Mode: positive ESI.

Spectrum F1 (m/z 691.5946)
58.0657,28 [C3H8N+] 67.0546,12 [C5H7+] 81.0701,28 [C6H9+] 83.0857,11 [C6H11+]
85.0650,12 [C5H9O+] 95.0856,27 [C7H11+] 129.1017,26 [C6H13N2O+] 147.1162,12 [C11H15+]
535.4339,11 [C33H59O5+ loss of C9H20N2] 536.4370,100
Annotation: Ion formula C42H79N2O5+; adduct and structure open. This scan alone may not settle the call. Retention time: 24.8 min.

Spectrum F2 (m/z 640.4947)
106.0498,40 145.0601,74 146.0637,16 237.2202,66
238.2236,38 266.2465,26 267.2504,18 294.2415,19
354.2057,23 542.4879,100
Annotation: Tentatively CCCC=CC(CCCCCCC(=O)NCC(=O)NC(CO)C(=O)O)OC(=O)CCCCCCCCCCCCCCCCC or a related isomer (C36H66N2O7, [M+H]+). Likely class: Carboxylic acids and derivatives. What was isolated is the M+1 isotope of that ion. Retention time: 25.2 min.

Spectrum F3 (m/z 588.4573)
65.8936,2 109.1021,2 206.0675,2 220.1963,2
308.2928,2 [C18H39NNaO+] 334.2344,13 [C18H33NNaO3+] 346.2352,2 [C19H33NNaO3+] 348.2547,2
492.4080,2 588.4568,100 [C34H63NNaO5+ (precursor)]
Annotation: Tentatively CCCCCC=CCCCCCCCC(=O)OC(CCCCCCCC)CCCCCCCC(=O)NCC(=O)O or a related isomer (C34H63NO5, [M+Na]+). Another ion of the same compound would help confirm this. Retention time: 25.0 min.

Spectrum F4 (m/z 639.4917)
60.0449,15 [C2H6NO+] 106.0498,39 [C3H8NO3+] 115.0862,15 [C5H11N2O+] 129.1017,11 [C6H13N2O+]
145.0601,83 [C5H9N2O3+] 237.2203,100 [C16H29O+] 266.2465,44 [C17H32NO+] 294.2412,29 [C18H32NO2+]
381.2730,27 [C21H37N2O4+] 399.2831,12 [C21H39N2O5+]
Annotation: Ion C36H67N2O7+, likely [M+H]+ of C36H66N2O7; structure open. Retention time: 24.9 min.
Candidates for C36H66N2O7 [M+H]+, with the chance of each: CC(C)CCCCCCCC=CCCC(=O)OC(CCCCCCCCCCC(C)C)CC(=O)NCC(=O)NC(CO)C(=O)O, p=30%; CCCCCC=CCCCCCCCC(=O)OC(CCCCCCCC)CCCCCCC(=O)NCC(=O)NC(CO)C(=O)O, p=11%; none of these, p=59%

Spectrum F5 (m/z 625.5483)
70.0655,29 [C4H8N+] 115.0864,100 [C5H11N2O+] 116.0704,7 [C5H10NO2+] 133.0966,4
145.0604,3 347.3040,9 357.3094,4 [C20H41N2O3+] 365.3147,22 [C22H41N2O2+]
366.2988,10 [C22H40NO3+] 383.3256,12 [C22H43N2O3+]
Annotation: Ion C37H73N2O5+, likely [M+H]+ of C37H72N2O5; structure open. Retention time: 25.2 min.
Candidates for C37H72N2O5 [M+H]+, with the chance of each: Ornithine-containing lipid, CC(C)CCCCCCCCCCCC(=O)OC(CCCCCCCCCCCC(C)C)CC(=O)NC(CCCN)C(=O)O, p=15%; CCCCCCCCCCCCCCC(CC(=O)NC(CCCN)C(=O)O)OC(=O)CCCCCCCCCCCC(C)C (in silico), p=6%; CCCCCCCCCCCCCCC(=O)OC(CCCCCCCCCCCCCC)CC(=O)NC(CCCN)C(=O)O (in silico), p=3%; none of these, p=76%

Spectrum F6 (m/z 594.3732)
109.1011,11 [C8H13+] 124.0059,10 184.0726,100 [C5H15NO4P+] 334.2394,16
335.2425,27 [C17H35O6+] 336.2374,46 [C16H34NO6+] 353.2524,11 354.2490,21
453.3558,17 [C27H49O5+ loss of C2H8NO4P] 558.4384,9
Annotation: Best ion formula, uncertain: C29H57NO9P+. Likely class: Glycerophospholipids. Retention time: 25.0 min.

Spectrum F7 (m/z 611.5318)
70.0654,24 [C4H8N+] 76.0396,20 [C2H6NO2+] 84.0810,9 [C5H10N+] 115.0864,100 [C5H11N2O+]
116.0703,10 [C5H10NO2+] 129.1018,31 [C6H13N2O+] 237.2204,8 [C16H29O+] 312.2514,14
351.3004,16 [C21H39N2O2+] 369.3089,8 [C21H41N2O3+]
Annotation: Tentatively 5-amino-2-(9-undecanoyloxyicosanoylamino)pentanoic acid, CCCCCCCCCCCC(CCCCCCCC(=O)NC(CCCN)C(=O)O)OC(=O)CCCCCCCCCC or a related isomer (C36H70N2O5, [M+H]+). Retention time: 25.0 min.

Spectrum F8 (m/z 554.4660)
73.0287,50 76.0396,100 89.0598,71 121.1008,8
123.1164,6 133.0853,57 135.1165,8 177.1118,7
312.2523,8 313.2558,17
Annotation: Ion C33H62NO5+, likely [M+H]+ of C33H61NO5; structure open. What was isolated is the M+2 isotope of that ion. Retention time: 24.8 min.

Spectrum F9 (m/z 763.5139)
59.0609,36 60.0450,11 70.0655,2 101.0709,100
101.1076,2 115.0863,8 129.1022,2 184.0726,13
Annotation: Small ions: 115.0863 C5H11N2O+, 101.0709 C4H9N2O+, 60.0450 C2H6NO+, 59.0609 C2H7N2+. Retention time: 24.9 min.

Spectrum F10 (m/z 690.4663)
58.0657,28 [C3H8N+] 67.0546,11 [C5H7+] 69.0703,11 [C5H9+] 81.0701,29 [C6H9+]
83.0857,12 [C6H11+] 85.0650,15 [C5H9O+] 95.0856,31 [C7H11+] 147.1161,15 [C11H15+]
165.1268,12 [C11H17O+] 535.4338,100 [C33H59O5+ loss of C3H10NO4P]
Annotation: Ion C36H69NO9P+, likely [M+H]+ of C36H68NO9P; structure open. Retention time: 25.1 min.

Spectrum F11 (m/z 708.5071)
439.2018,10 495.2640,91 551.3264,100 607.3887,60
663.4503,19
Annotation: Ranked ion formulas (unconfirmed): C46H66N3O3+, score 0.19. Losses from the precursor: C2H7N to 663.4503. Retention time: 24.9 min.

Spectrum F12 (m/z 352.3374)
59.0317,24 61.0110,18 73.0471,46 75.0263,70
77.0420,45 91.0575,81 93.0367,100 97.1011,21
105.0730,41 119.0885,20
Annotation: Small ions: 97.1011 C7H13+. Retention time: 24.9 min.

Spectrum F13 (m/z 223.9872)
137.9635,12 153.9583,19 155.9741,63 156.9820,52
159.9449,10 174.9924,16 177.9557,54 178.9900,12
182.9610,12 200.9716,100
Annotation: Likely inorganic or metal-containing ion. Retention time: 24.9 min.

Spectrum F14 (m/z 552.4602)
76.0396,100 [C2H6NO2+] 81.0702,9 [C6H9+] 83.0857,11 [C6H11+] 95.0855,9 [C7H11+]
97.1011,10 [C7H13+] 121.1009,14 [C9H13+] 135.1162,13 [C10H15+] 219.2099,15 [C16H27+]
237.2202,22 [C16H29O+] 312.2518,31 [C18H34NO3+]
Annotation: Ion C33H62NO5+, likely [M+H]+ of C33H61NO5; structure open. Likely class: Carboxylic acids and derivatives. Retention time: 24.9 min.
Candidates for C33H61NO5 [M+H]+, with the chance of each: CC(C)CCCCCCCC=CCCC(=O)OC(CCCCCCCCCCC(C)C)CC(=O)NCC(=O)O, p=18%; 2-[8-[(Z)-pentadec-9-enoyl]oxyhexadecanoylamino]acetic acid, CCCCCC=CCCCCCCCC(=O)OC(CCCCCCCC)CCCCCCC(=O)NCC(=O)O, p=6%; 2-[8-[(Z)-hexadec-9-enoyl]oxypentadecanoylamino]acetic acid, CCCCCCC=CCCCCCCCC(=O)OC(CCCCCCC)CCCCCCC(=O)NCC(=O)O, p=3%; none of these, p=73%

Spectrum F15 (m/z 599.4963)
70.0655,19 [C4H8N+] 115.0864,100 [C5H11N2O+] 116.0704,9 [C5H10NO2+] 319.2737,7 [C20H35N2O+]
337.2835,14 [C20H37N2O2+] 338.2677,6 [C20H36NO3+] 351.3003,8 [C21H39N2O2+] 352.2827,5 [C21H38NO3+]
355.2919,8 599.4908,3
Annotation: Ion C34H67N2O6+, likely [M+H]+ of C34H66N2O6; structure open. Retention time: 25.1 min.

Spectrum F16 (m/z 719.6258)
84.0810,25 [C5H10N+] 116.0704,12 [C5H10NO2+] 129.1018,100 [C6H13N2O+] 147.1122,13 [C6H15N2O2+]
401.3511,12 [C26H45N2O+] 406.3300,13 [C25H44NO3+] 419.3613,21 [C26H47N2O2+] 437.3720,40 [C26H49N2O3+]
455.3824,15 [C26H51N2O4+] 719.6262,21 [C44H83N2O5+ (precursor)]
Annotation: Tentatively CCCCCCCC=CCCCCCCCC(=O)OC(CCCC=CCCCCCCCC)CCCCCCCC(=O)NC(CCCN)C(=O)O or a related isomer (C44H82N2O5, [M+H]+). Retention time: 25.1 min.

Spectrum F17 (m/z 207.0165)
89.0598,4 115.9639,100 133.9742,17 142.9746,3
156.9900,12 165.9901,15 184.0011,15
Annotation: Likely inorganic or metal-containing ion. Retention time: 25.0 min.

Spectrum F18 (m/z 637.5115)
84.0810,23 [C5H10N+] 129.1018,100 [C6H13N2O+] 334.2384,15 [C20H32NO3+] 337.2466,14 [C19H33N2O3+]
352.2495,15 355.2569,26 419.3624,12 [C26H47N2O2+] 437.3730,27 [C26H49N2O3+]
496.4454,13 637.5131,45 [C37H69N2O6+ (precursor)]
Annotation: Ion C37H69N2O6+, likely [M+H]+ of C37H68N2O6; structure open. Retention time: 24.9 min.

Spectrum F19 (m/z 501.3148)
60.0447,3 81.0700,4 106.0499,18 [C3H8NO3+] 145.0601,72 [C5H9N2O3+]
219.2065,3 237.2203,100 [C16H29O+] 266.2476,20 [C17H32NO+] 294.2417,33 [C18H32NO2+]
381.2714,28 399.2806,4
Annotation: Ion C25H45N2O8+, likely [M+H]+ of C25H44N2O8; structure open. Retention time: 25.1 min.

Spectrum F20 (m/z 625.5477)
70.0655,28 [C4H8N+] 115.0863,100 [C5H11N2O+] 116.0703,7 [C5H10NO2+] 133.0966,3
145.0602,3 347.3041,11 357.3095,5 [C20H41N2O3+] 365.3145,23 [C22H41N2O2+]
366.2985,11 [C22H40NO3+] 383.3251,13 [C22H43N2O3+]
Annotation: Ion C37H73N2O5+, likely [M+H]+ of C37H72N2O5; structure open. Likely class: Carboxylic acids and derivatives. Retention time: 25.0 min.
Candidates for C37H72N2O5 [M+H]+, with the chance of each: Ornithine-containing lipid, CC(C)CCCCCCCCCCCC(=O)OC(CCCCCCCCCCCC(C)C)CC(=O)NC(CCCN)C(=O)O, p=15%; CCCCCCCCCCCCCCC(CC(=O)NC(CCCN)C(=O)O)OC(=O)CCCCCCCCCCCC(C)C (in silico), p=6%; CCCCCCCCCCCCCCC(=O)OC(CCCCCCCCCCCCCC)CC(=O)NC(CCCN)C(=O)O (in silico), p=3%; none of these, p=76%

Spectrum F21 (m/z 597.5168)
70.0655,36 [C4H8N+] 74.0967,25 [C4H12N+] 76.0397,86 [C2H6NO2+] 88.0393,10 [C3H6NO2+]
115.0864,100 [C5H11N2O+] 130.0497,28 [C5H8NO3+] 237.2200,17 [C16H29O+] 312.2532,37 [C18H34NO3+]
337.2845,21 [C20H37N2O2+] 355.2937,18 [C20H39N2O3+]
Annotation: Tentatively 5-amino-2-(9-decanoyloxyicosanoylamino)pentanoic acid, CCCCCCCCCCCC(CCCCCCCC(=O)NC(CCCN)C(=O)O)OC(=O)CCCCCCCCC or a related isomer (C35H68N2O5, [M+H]+). Retention time: 24.9 min.

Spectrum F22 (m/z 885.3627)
91.0543,23 [C7H7+] 119.0852,100 [C9H11+] 377.0532,11 [C14H19O8P2+] 571.1617,19 [C29H33O8P2+]
611.1928,11 [C32H37O8P2+] 649.2095,21 [C35H39O8P2+] 689.2390,36 [C38H43O8P2+ loss of C15H16] 729.2716,11 [C41H47O8P2+ loss of C12H12]
767.2833,6 [C51H45O3P2+ loss of C2H14O5] 807.3179,9 [C47H53O8P2+ loss of C6H6]
Annotation: Tentatively CC(C)(c1ccccc1)c1ccc(OP2(=O)OCC3(CO2)COP(=O)(Oc2ccc(C(C)(C)c4ccccc4)cc2C(C)(C)c2ccccc2)OC3)c(C(C)(C)c2ccccc2)c1 (C53H58O8P2, [M+H]+). Retention time: 24.8 min.
Candidates for C53H58O8P2 [M+H]+, with the chance of each: CC(C)(c1ccccc1)c1ccc(OP2(=O)OCC3(CO2)COP(=O)(Oc2ccc(C(C)(C)c4ccccc4)cc2C(C)(C)c2ccccc2)OC3)c(C(C)(C)c2ccccc2)c1, p=57%; none of these, p=43%

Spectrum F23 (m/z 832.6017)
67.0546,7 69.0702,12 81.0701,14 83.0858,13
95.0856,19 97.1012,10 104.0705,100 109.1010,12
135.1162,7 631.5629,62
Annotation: Small ions: 135.1162 C10H15+, 109.1010 C8H13+, 104.0705 C4H10NO2+, 97.1012 C7H13+, 95.0856 C7H11+, 83.0858 C6H11+, 81.0701 C6H9+, 69.0702 C5H9+, 67.0546 C5H7+. Retention time: 24.9 min.

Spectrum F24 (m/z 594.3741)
109.1011,9 [C8H13+] 124.0061,9 184.0726,100 [C5H15NO4P+] 334.2394,11
335.2427,19 [C17H35O6+] 336.2373,35 [C16H34NO6+] 353.2535,9 354.2499,14
453.3556,12 [C27H49O5+ loss of C2H8NO4P] 558.4377,9
Annotation: Best ion formula, uncertain: C29H57NO9P+. Retention time: 25.2 min.

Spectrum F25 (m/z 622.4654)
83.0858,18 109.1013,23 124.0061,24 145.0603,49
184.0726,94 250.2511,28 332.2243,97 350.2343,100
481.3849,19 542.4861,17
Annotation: Small ions: 145.0603 C5H9N2O3+, 109.1013 C8H13+, 83.0858 C6H11+. Retention time: 25.1 min.

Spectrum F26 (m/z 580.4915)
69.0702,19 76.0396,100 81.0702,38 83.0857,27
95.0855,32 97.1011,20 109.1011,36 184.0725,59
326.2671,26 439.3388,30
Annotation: Small ions: 109.1011 C8H13+, 97.1011 C7H13+, 95.0855 C7H11+, 83.0857 C6H11+, 81.0702 C6H9+, 76.0396 C2H6NO2+, 69.0702 C5H9+. Retention time: 24.9 min.

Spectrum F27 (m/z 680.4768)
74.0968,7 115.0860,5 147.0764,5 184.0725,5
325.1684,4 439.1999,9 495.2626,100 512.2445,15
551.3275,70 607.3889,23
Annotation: Ion formula C42H67NO4P+; adduct and structure open. Another ion of the same compound would help confirm this. Retention time: 25.2 min.

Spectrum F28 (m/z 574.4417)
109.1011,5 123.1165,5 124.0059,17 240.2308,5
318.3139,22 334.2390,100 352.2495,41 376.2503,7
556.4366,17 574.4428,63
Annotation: Ion formula C33H61NNaO5+; adduct and structure open. Another ion of the same compound would help confirm this. Retention time: 25.2 min.

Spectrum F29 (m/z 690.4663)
58.0657,28 [C3H8N+] 67.0546,12 [C5H7+] 81.0701,29 [C6H9+] 83.0857,11 [C6H11+]
85.0649,13 [C5H9O+] 95.0856,30 [C7H11+] 147.1162,15 [C11H15+] 165.1268,12 [C11H17O+]
184.0727,11 [C5H15NO4P+] 535.4338,100 [C33H59O5+ loss of C3H10NO4P]
Annotation: Ion C36H69NO9P+, likely [M+H]+ of C36H68NO9P; structure open. Likely class: Glycerophospholipids. Retention time: 24.9 min.

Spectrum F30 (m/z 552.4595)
76.0396,100 [C2H6NO2+] 83.0857,14 [C6H11+] 121.1010,14 [C9H13+] 135.1163,14 [C10H15+]
219.2098,16 [C16H27+] 237.2203,19 [C16H29O+] 312.2518,29 [C18H34NO3+] 384.1428,11
440.2044,29 496.2668,40
Annotation: Ion C33H62NO5+, likely [M+H]+ of C33H61NO5; structure open. Retention time: 25.2 min.
Candidates for C33H61NO5 [M+H]+, with the chance of each: CC(C)CCCCCCCC=CCCC(=O)OC(CCCCCCCCCCC(C)C)CC(=O)NCC(=O)O, p=18%; 2-[8-[(Z)-pentadec-9-enoyl]oxyhexadecanoylamino]acetic acid, CCCCCC=CCCCCCCCC(=O)OC(CCCCCCCC)CCCCCCC(=O)NCC(=O)O, p=6%; 2-[8-[(Z)-hexadec-9-enoyl]oxypentadecanoylamino]acetic acid, CCCCCCC=CCCCCCCCC(=O)OC(CCCCCCC)CCCCCCC(=O)NCC(=O)O, p=3%; none of these, p=73%

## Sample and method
Species: Postechiella marina
Instrument: Q Exactive Plus
Preparation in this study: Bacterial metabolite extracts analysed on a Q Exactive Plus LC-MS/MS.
This injection: setting: Wadden Sea isolate; material: bacterial metabolite extract
Title: microbeMASST submission MPI Bremen
Tags: Bacteria, Metabolite extract
